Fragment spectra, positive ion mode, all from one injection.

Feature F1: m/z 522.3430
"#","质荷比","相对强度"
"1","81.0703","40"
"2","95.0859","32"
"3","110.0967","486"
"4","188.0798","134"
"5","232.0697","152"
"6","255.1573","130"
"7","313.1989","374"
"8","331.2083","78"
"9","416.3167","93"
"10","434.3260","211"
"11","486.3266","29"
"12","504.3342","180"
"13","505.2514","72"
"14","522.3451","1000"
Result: Ion C29H48NO7+, likely [M+H]+ of C29H47NO7; structure open. A better scan would help confirm this. Retention time: 418 s.
Peaks:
- 81.0703 C6H9+
- 95.0859 C7H11+
- 110.0967 C7H12N+
- 416.3167 C26H42NO3+
- 434.3260 C26H44NO4+ (loss of C3H4O3)
- 504.3342 C29H46NO6+ (loss of H2O)
- 522.3451 C29H48NO7+ precursor

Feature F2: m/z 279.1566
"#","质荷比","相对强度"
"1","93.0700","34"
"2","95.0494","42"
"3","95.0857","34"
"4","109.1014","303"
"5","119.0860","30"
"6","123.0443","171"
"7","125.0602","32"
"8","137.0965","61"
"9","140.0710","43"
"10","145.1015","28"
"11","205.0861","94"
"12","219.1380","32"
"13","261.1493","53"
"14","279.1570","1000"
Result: Best ion formula, uncertain: C14H24NaO4+. A better scan would help confirm this. Retention time: 407 s.
Peaks:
- 93.0700 C7H9+
- 95.0494 C6H7O+
- 95.0857 C7H11+
- 109.1014 C8H13+
- 119.0860 C9H11+
- 123.0443 C7H7O2+
- 125.0602 C7H9O2+
- 137.0965 C9H13O+
- 145.1015 C11H13+
- 219.1380 C14H19O2+ (loss of H5NaO2)
- 279.1570 C14H24NaO4+ precursor

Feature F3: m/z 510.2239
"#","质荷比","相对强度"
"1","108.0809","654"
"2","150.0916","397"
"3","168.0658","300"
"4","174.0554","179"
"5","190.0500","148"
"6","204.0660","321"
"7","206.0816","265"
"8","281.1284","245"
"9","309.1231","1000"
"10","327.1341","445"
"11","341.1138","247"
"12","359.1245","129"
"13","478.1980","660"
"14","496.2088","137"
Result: Best ion formula, uncertain: C27H32N3O7+. Retention time: 412 s.
Peaks:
- 108.0809 C7H10N+
- 150.0916 C9H12NO+
- 168.0658 C8H10NO3+
- 174.0554 C10H8NO2+
- 190.0500 C10H8NO3+
- 204.0660 C11H10NO3+
- 206.0816 C11H12NO3+
- 281.1284 C17H17N2O2+
- 309.1231 C18H17N2O3+
- 327.1341 C18H19N2O4+
- 341.1138 C18H17N2O5+
- 359.1245 C18H19N2O6+
- 478.1980 C26H28N3O6+ (loss of CH4O)
- 496.2088 C26H30N3O7+ (loss of CH2)

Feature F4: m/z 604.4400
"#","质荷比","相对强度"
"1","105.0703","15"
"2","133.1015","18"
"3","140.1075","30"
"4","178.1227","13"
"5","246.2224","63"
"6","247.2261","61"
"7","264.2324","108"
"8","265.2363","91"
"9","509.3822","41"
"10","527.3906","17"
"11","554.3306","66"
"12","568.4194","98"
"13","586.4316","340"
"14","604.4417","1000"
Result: Best ion formula, uncertain: C35H59N2O6+. What was isolated is the M+1 isotope of that ion. Retention time: 421 s.

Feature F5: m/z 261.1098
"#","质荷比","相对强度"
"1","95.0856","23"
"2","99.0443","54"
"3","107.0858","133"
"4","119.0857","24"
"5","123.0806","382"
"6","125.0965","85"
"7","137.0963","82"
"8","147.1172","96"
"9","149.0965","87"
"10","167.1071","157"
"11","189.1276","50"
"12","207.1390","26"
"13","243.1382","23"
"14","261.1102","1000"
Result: Ion C13H18NaO4+, likely [M+Na]+ of C13H18O4; structure open. Retention time: 429 s.
Peaks:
- 95.0856 C7H11+
- 99.0443 C5H7O2+
- 107.0858 C8H11+
- 119.0857 C9H11+
- 123.0806 C8H11O+
- 125.0965 C8H13O+
- 137.0963 C9H13O+
- 147.1172 C11H15+
- 149.0965 C10H13O+
- 167.1071 C10H15O2+ (loss of C3H3NaO2)
- 261.1102 C13H18NaO4+ precursor

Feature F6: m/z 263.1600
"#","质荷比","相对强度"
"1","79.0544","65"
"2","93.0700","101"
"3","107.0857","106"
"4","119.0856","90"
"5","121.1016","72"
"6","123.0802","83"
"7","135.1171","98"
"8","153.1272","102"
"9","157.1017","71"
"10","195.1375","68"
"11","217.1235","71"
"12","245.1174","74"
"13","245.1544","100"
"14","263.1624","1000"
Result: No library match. No confident formula. Fragments with one fitting formula: 157.1017 C12H13+, 121.1016 C9H13+, 107.0857 C8H11+, 93.0700 C7H9+, 79.0544 C6H7+. Retention time: 408 s.

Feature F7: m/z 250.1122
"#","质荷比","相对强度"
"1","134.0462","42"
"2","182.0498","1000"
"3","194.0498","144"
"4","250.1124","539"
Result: [M+H]+ of C11H15N5S; best candidate, uncertain: N-(3-methylbut-2-enyl)-2-methylsulfanyl-7H-purin-6-amine, CSc1nc(NCC=C(C)C)c2[nH]cnc2n1. Retention time: 427 s.
Candidates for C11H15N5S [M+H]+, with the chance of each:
- N-(3-methylbut-2-enyl)-2-methylsulfanyl-7H-purin-6-amine, CSc1nc(NCC=C(C)C)c2[nH]cnc2n1: 61%
- not listed: 39%
Peaks:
- 134.0462 C5H4N5+
- 182.0498 C6H8N5S+ (loss of C5H8)
- 194.0498 C7H8N5S+ (loss of C4H8)
- 250.1124 C11H16N5S+ precursor

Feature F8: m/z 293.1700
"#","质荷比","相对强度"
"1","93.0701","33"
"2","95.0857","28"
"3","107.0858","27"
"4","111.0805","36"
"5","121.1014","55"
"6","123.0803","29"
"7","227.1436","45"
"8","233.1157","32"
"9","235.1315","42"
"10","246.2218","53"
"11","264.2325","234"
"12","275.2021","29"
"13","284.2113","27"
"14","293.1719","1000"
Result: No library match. No confident formula. Fragments with one fitting formula: 121.1014 C9H13+, 111.0805 C7H11O+, 107.0858 C8H11+, 95.0857 C7H11+, 93.0701 C7H9+. Retention time: 420 s.

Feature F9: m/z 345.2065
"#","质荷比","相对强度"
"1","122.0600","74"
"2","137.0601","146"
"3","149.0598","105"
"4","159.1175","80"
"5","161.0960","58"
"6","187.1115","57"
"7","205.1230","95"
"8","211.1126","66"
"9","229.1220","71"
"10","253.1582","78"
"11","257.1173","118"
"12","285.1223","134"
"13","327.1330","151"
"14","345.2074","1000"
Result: Ion C21H29O4+, likely [M+H]+ of C21H28O4; structure open. Retention time: 402 s.
Peaks:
- 137.0601 C8H9O2+
- 149.0598 C9H9O2+
- 159.1175 C12H15+
- 161.0960 C11H13O+
- 187.1115 C13H15O+
- 205.1230 C13H17O2+
- 211.1126 C15H15O+
- 229.1220 C15H17O2+
- 253.1582 C18H21O+ (loss of C3H8O3)
- 257.1173 C16H17O3+ (loss of C5H12O)
- 345.2074 C21H29O4+ precursor

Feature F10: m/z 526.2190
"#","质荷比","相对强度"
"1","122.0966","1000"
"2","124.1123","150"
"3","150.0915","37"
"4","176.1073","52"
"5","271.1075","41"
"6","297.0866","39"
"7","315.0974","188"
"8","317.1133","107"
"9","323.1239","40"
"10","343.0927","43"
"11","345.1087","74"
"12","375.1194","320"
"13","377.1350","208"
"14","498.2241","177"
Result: Best ion formula, uncertain: C27H32N3O8+. Retention time: 407 s.
Peaks:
- 122.0966 C8H12N+
- 124.1123 C8H14N+
- 176.1073 C11H14NO+
- 271.1075 C15H15N2O3+
- 315.0974 C16H15N2O5+
- 317.1133 C16H17N2O5+
- 323.1239 C15H19N2O6+
- 343.0927 C17H15N2O6+
- 345.1087 C17H17N2O6+
- 375.1194 C18H19N2O7+
- 377.1350 C18H21N2O7+
- 498.2241 C26H32N3O7+ (loss of CO)

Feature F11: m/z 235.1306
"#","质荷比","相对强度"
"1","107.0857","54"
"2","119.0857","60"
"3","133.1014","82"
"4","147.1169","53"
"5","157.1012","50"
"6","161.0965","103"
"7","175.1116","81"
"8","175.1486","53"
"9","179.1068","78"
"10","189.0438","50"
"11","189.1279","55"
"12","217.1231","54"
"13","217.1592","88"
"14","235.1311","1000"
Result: Ion C12H20NaO3+, likely [M+Na]+ of C12H20O3; structure open. A better scan would help confirm this. Retention time: 405 s.
Peaks:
- 107.0857 C8H11+
- 119.0857 C9H11+
- 133.1014 C10H13+
- 147.1169 C11H15+ (loss of CH5NaO3)
- 157.1012 C12H13+ (loss of H7NaO3)
- 161.0965 C11H13O+ (loss of CH7NaO2)
- 175.1116 C12H15O+ (loss of H5NaO2)
- 179.1068 C11H15O2+ (loss of CH5NaO)
- 235.1311 C12H20NaO3+ precursor

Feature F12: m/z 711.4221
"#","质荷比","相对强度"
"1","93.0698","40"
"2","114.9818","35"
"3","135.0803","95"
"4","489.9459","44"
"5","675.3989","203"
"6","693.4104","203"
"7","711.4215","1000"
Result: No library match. Ranked ion formulas (unconfirmed): C40H59N2O9+ 0.67. Top candidate: [M+H]+ of C40H58N2O9. Assuming C40H59N2O9+: assigned ions: 693.4104 C40H57N2O8+, 675.3989 C40H55N2O7+, 135.0803 C9H11O+, 93.0698 C7H9+. Neutral losses: H2O to 693.4104. Retention time: 413 s.

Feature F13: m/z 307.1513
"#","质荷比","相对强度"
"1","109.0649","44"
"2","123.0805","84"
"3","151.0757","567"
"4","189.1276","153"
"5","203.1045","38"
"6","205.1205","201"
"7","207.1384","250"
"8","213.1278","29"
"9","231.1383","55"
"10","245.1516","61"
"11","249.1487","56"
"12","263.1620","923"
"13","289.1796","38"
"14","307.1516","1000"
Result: Ion C15H24NaO5+, likely [M+Na]+ of C15H24O5; structure open. A better scan would help confirm this. Retention time: 424 s.
Peaks:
- 109.0649 C7H9O+
- 123.0805 C8H11O+
- 151.0757 C9H11O2+
- 189.1276 C13H17O+
- 203.1045 C11H16NaO2+
- 205.1205 C11H18NaO2+
- 207.1384 C13H19O2+
- 231.1383 C15H19O2+ (loss of H5NaO3)
- 245.1516 C14H22NaO2+ (loss of CH2O3)
- 249.1487 C15H21O3+ (loss of H3NaO2)
- 263.1620 C14H24NaO3+ (loss of CO2)
- 307.1516 C15H24NaO5+ precursor

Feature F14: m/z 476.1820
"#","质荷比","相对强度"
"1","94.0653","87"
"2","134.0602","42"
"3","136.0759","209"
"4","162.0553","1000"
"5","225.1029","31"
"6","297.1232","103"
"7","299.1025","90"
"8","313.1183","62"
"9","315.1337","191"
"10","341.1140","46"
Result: Best ion formula, uncertain: C26H26N3O6+. Retention time: 435 s.
Peaks:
- 94.0653 C6H8N+
- 134.0602 C8H8NO+
- 136.0759 C8H10NO+
- 162.0553 C9H8NO2+
- 297.1232 C17H17N2O3+
- 299.1025 C16H15N2O4+
- 313.1183 C17H17N2O4+
- 315.1337 C17H19N2O4+
- 341.1140 C18H17N2O5+

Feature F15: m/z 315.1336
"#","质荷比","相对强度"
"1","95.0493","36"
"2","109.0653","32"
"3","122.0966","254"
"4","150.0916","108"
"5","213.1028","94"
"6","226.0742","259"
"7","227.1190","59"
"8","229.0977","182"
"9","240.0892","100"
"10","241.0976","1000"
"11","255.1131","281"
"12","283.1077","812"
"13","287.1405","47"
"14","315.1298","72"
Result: Best ion formula, uncertain: C17H19N2O4+. A better scan would help confirm this. Retention time: 413 s.
Candidates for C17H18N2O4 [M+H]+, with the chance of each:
- DMCM, CCc1c(C(=O)OC)ncc2[nH]c3cc(OC)c(OC)cc3c12: 30%
- COC(=O)C=C1c2[nH]c3cc(OC)ccc3c2CCN1C(C)=O: 19%
- COC(=O)CCc1ncc(OC)c2c1[nH]c1c(OC)cccc12 (in silico): 3%
- not listed: 48%
Peaks:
- 122.0966 C8H12N+
- 150.0916 C9H12NO+
- 213.1028 C13H13N2O+
- 226.0742 C13H10N2O2+•
- 227.1190 C14H15N2O+ (loss of C3H4O3)
- 229.0977 C13H13N2O2+ (loss of C4H6O2)
- 240.0892 C14H12N2O2+•
- 241.0976 C14H13N2O2+ (loss of C3H6O2)
- 255.1131 C15H15N2O2+ (loss of C2H4O2)
- 283.1077 C16H15N2O3+ (loss of CH4O)
- 287.1405 C16H19N2O3+ (loss of CO)

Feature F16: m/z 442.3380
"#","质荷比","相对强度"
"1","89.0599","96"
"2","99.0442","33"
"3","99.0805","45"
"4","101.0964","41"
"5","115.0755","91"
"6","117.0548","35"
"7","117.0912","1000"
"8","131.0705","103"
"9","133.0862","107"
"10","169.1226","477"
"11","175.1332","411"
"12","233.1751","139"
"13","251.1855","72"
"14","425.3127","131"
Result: [M+NH4]+ of C21H44O8, probably PPG (7), CC(O)COC(C)COC(C)COC(C)COC(C)COC(C)COC(C)CO. Class: Organooxygen compounds. Retention time: 425 s.
Candidates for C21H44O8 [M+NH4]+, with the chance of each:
- PPG (7), CC(O)COC(C)COC(C)COC(C)COC(C)COC(C)COC(C)CO: 73%
- CC(O)COCC(C)OCC(C)OCC(C)OCC(C)OCC(C)OCC(C)O: 4%
- not listed: 23%
Peaks:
- 89.0599 C4H9O2+ from *COC(C)CO
- 99.0805 C6H11O+
- 101.0964 C6H13O+
- 115.0755 C6H11O2+
- 117.0912 C6H13O2+
- 131.0705 C6H11O3+
- 133.0862 C6H13O3+
- 169.1226 C10H17O2+
- 175.1332 C9H19O3+
- 233.1751 C12H25O4+
- 251.1855 C12H27O5+
- 425.3127 C21H45O8+ (loss of NH3)

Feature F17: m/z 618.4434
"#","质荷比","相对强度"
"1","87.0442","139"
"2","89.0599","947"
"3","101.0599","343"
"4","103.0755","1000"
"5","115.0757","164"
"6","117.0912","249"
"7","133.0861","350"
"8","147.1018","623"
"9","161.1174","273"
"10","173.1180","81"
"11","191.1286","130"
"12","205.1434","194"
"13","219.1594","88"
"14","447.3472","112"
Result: Ion C29H64NO12+, likely [M+NH4]+ of C29H60O12; structure open. Class: Organooxygen compounds. Retention time: 434 s.
Peaks:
- 87.0442 C4H7O2+
- 89.0599 C4H9O2+
- 101.0599 C5H9O2+
- 103.0755 C5H11O2+
- 115.0757 C6H11O2+
- 117.0912 C6H13O2+
- 133.0861 C6H13O3+
- 147.1018 C7H15O3+
- 161.1174 C8H17O3+
- 173.1180 C9H17O3+
- 191.1286 C9H19O4+
- 205.1434 C10H21O4+
- 219.1594 C11H23O4+

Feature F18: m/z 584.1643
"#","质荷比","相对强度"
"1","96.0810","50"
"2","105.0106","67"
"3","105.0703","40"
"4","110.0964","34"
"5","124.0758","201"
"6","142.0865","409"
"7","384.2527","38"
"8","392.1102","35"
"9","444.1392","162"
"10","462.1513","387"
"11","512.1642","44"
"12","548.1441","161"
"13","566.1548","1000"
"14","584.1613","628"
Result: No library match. Ranked ion formulas (unconfirmed): C29H27N3NaO9+ 0.65. Top candidate: [M+Na]+ of C29H27N3O9. Assuming C29H27N3NaO9+: fragments: 566.1548 C29H25N3NaO8+, 142.0865 C7H12NO2+, 124.0758 C7H10NO+, 105.0703 C8H9+, 96.0810 C6H10N+. Neutral losses: H2O to 566.1548, 2 H2O to 548.1441. Retention time: 415 s.

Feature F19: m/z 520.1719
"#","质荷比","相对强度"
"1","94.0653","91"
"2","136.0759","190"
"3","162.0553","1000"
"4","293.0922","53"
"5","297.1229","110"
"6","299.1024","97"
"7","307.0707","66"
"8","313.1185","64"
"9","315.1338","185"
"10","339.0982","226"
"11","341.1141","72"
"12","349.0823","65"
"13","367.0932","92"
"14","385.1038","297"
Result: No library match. Ranked ion formulas (unconfirmed): C27H26N3O8+ 0.18. Fragments with one fitting formula: 136.0759 C8H10NO+, 94.0653 C6H8N+. Often a marker: 136.0759 (tyrosine immonium); isomers are possible. Retention time: 407 s.

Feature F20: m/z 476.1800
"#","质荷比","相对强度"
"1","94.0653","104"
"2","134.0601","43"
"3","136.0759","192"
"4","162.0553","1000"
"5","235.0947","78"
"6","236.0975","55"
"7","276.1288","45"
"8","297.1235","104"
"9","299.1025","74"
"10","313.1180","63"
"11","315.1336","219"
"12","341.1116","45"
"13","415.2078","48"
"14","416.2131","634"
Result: Best ion formula, uncertain: C26H26N3O6+. Retention time: 409 s.
Peaks:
- 94.0653 C6H8N+
- 134.0601 C8H8NO+
- 136.0759 C8H10NO+
- 162.0553 C9H8NO2+
- 297.1235 C17H17N2O3+
- 299.1025 C16H15N2O4+
- 313.1180 C17H17N2O4+
- 315.1336 C17H19N2O4+

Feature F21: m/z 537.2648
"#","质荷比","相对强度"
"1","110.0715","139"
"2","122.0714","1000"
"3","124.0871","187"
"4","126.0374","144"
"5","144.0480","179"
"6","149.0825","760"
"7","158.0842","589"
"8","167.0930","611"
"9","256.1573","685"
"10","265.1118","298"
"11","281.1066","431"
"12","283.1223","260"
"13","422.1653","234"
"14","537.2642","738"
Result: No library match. No confident formula. Fragments with one fitting formula: 167.0930 C7H11N4O+, 149.0825 C7H9N4+, 124.0871 C6H10N3+, 122.0714 C6H8N3+, 110.0715 C5H8N3+. Retention time: 402 s.

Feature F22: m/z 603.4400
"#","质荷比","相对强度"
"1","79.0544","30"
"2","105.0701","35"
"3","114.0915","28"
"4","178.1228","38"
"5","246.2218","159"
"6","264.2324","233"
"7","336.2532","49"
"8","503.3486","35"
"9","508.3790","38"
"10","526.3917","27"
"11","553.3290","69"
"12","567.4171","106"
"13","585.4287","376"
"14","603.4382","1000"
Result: Best ion formula, uncertain: C35H59N2O6+. A better scan would help confirm this. Retention time: 420 s.
Peaks:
- 79.0544 C6H7+
- 105.0701 C8H9+
- 114.0915 C6H12NO+
- 178.1228 C11H16NO+
- 246.2218 C17H28N+
- 264.2324 C17H30NO+
- 336.2532 C20H34NO3+
- 503.3486 C29H47N2O5+
- 508.3790 C33H50NO3+ (loss of C2H9NO3)
- 526.3917 C33H52NO4+ (loss of C2H7NO2)
- 567.4171 C35H55N2O4+ (loss of 2 H2O)
- 585.4287 C35H57N2O5+ (loss of H2O)
- 603.4382 C35H59N2O6+ precursor

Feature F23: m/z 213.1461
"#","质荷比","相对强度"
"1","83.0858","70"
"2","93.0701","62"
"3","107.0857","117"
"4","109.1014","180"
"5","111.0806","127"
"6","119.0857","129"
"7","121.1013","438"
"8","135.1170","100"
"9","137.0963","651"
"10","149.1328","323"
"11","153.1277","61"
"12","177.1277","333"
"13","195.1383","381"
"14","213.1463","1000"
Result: Best ion formula, uncertain: C10H22NaO3+. Another ion of the same compound would help confirm this. Retention time: 404 s.

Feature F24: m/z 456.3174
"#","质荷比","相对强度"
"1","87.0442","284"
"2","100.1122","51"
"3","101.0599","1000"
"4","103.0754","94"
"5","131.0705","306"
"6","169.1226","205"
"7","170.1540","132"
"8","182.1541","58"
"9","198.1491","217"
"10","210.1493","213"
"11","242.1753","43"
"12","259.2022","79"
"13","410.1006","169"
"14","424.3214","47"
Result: Best ion formula, uncertain: C21H46NO9+. A better scan would help confirm this. Retention time: 433 s.
Peaks:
- 87.0442 C4H7O2+
- 101.0599 C5H9O2+
- 103.0754 C5H11O2+
- 131.0705 C6H11O3+
- 169.1226 C10H17O2+
- 170.1540 C10H20NO+
- 182.1541 C11H20NO+
- 198.1491 C11H20NO2+
- 210.1493 C12H20NO2+
- 242.1753 C13H24NO3+

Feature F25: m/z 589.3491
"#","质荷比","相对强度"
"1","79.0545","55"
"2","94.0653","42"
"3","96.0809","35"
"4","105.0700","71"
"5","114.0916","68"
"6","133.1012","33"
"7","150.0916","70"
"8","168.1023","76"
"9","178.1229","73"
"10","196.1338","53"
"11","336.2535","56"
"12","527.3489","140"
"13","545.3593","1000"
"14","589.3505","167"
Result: Best ion formula, uncertain: C32H49N2O8+. Retention time: 400 s.
Peaks:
- 79.0545 C6H7+
- 94.0653 C6H8N+
- 105.0700 C8H9+
- 114.0916 C6H12NO+
- 150.0916 C9H12NO+
- 168.1023 C9H14NO2+
- 178.1229 C11H16NO+
- 196.1338 C11H18NO2+
- 336.2535 C20H34NO3+
- 527.3489 C31H47N2O5+ (loss of CH2O3)
- 545.3593 C31H49N2O6+ (loss of CO2)
- 589.3505 C32H49N2O8+ precursor

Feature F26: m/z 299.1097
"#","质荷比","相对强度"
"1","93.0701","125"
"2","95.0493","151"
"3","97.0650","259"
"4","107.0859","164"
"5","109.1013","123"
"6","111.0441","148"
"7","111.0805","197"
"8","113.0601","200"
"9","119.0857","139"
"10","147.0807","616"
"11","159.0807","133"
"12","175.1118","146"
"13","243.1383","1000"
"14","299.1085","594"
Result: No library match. Ranked ion formulas (unconfirmed): C18H19O2S+ 0.82. Assuming C18H19O2S+: fragment formulas: 175.1118 C12H15O+, 159.0807 C11H11O+, 147.0807 C10H11O+, 119.0857 C9H11+, 113.0601 C6H9O2+, 111.0805 C7H11O+, 111.0441 C6H7O2+, 109.1013 C8H13+, 107.0859 C8H11+, 97.0650 C6H9O+, 95.0493 C6H7O+, 93.0701 C7H9+. Retention time: 412 s.

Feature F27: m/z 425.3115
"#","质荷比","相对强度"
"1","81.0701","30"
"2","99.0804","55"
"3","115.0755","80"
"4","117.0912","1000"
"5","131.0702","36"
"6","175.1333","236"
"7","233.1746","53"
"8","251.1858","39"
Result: [M+H]+ of C21H44O8; best candidate, uncertain: PPG (7), CC(O)COC(C)COC(C)COC(C)COC(C)COC(C)COC(C)CO. Class: Organooxygen compounds. Retention time: 422 s.
Candidates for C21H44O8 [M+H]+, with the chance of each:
- PPG (7), CC(O)COC(C)COC(C)COC(C)COC(C)COC(C)COC(C)CO: 69%
- CC(O)COCC(C)OCC(C)OCC(C)OCC(C)OCC(C)OCC(C)O: 7%
- OCCCOCCCOCCCOCCCOCCCOCCCOCCCO: 6%
- not listed: 18%
Peaks:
- 99.0804 C6H11O+
- 115.0755 C6H11O2+
- 117.0912 C6H13O2+
- 175.1333 C9H19O3+
- 233.1746 C12H25O4+

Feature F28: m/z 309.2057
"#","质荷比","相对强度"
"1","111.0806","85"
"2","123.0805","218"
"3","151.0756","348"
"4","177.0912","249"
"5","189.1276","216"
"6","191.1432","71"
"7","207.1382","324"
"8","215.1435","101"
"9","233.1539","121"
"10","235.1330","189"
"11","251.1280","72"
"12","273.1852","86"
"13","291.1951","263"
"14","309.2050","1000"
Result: The ion is C18H29O4+. A better scan would help confirm this. Retention time: 435 s.
Peaks:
- 111.0806 C7H11O+
- 123.0805 C8H11O+
- 151.0756 C9H11O2+
- 177.0912 C11H13O2+
- 189.1276 C13H17O+
- 191.1432 C13H19O+
- 207.1382 C13H19O2+
- 215.1435 C15H19O+ (loss of C3H10O3)
- 233.1539 C15H21O2+ (loss of C3H8O2)
- 235.1330 C14H19O3+ (loss of C4H10O)
- 251.1280 C14H19O4+ (loss of C4H10)
- 273.1852 C18H25O2+ (loss of 2 H2O)
- 291.1951 C18H27O3+ (loss of H2O)
- 309.2050 C18H29O4+ precursor

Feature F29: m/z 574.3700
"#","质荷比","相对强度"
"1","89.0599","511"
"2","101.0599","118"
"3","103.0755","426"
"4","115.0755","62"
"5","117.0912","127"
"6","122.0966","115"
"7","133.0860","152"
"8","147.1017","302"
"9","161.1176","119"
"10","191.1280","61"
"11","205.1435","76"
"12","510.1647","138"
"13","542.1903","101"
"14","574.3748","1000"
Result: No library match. Ranked ion formulas (unconfirmed): C28H52N3O9+ 0.49. Fragments with one fitting formula: 161.1176 C8H17O3+, 147.1017 C7H15O3+, 133.0860 C6H13O3+, 122.0966 C8H12N+, 117.0912 C6H13O2+, 115.0755 C6H11O2+, 103.0755 C5H11O2+, 101.0599 C5H9O2+, 89.0599 C4H9O2+. Often a marker: 133.0860 (polyethylene glycol unit), 89.0599 (polyethylene glycol unit); isomers are possible. Retention time: 435 s.

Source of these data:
Source: Pseudo-nitzschia galaxiae
Mass spectrometer: Q-Exactive
Extract: filtered (DOM)
Material: culture dissolved organic matter
Project: Pseudonitzschia Metabolomes
Accession: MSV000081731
